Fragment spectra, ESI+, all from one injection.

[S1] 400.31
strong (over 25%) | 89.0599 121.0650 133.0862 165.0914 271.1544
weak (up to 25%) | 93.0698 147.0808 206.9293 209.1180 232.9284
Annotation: Low-mass fragments fit 165.0914 C10H13O2+, 133.0862 C6H13O3+, 121.0650 C8H9O+, 93.0698 C7H9+, 89.0599 C4H9O2+. RT 13.1 min.

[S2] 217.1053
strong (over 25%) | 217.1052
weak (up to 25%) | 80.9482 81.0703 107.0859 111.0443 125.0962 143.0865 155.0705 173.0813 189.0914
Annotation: Low-mass fragments fit 173.0813 C8H13O4+, 155.0705 C8H11O3+, 125.0962 C8H13O+, 111.0443 C6H7O2+, 107.0859 C8H11+, 81.0703 C6H9+. RT 14.4 min.

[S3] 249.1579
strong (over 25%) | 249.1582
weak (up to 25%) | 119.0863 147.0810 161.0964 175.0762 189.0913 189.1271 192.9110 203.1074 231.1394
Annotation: Unknown. RT 14.4 min.

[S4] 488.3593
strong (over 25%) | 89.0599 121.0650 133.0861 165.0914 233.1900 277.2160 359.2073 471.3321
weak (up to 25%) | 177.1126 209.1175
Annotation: Low-mass fragments fit 165.0914 C10H13O2+, 133.0861 C6H13O3+, 121.0650 C8H9O+, 89.0599 C4H9O2+. RT 13.1 min.

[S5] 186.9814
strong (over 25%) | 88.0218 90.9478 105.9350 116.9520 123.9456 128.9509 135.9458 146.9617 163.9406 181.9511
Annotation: Likely inorganic or metal-containing ion. RT 14.5 min.

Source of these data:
Source given for the study: environmental samples
MS platform: Q Exactive
Study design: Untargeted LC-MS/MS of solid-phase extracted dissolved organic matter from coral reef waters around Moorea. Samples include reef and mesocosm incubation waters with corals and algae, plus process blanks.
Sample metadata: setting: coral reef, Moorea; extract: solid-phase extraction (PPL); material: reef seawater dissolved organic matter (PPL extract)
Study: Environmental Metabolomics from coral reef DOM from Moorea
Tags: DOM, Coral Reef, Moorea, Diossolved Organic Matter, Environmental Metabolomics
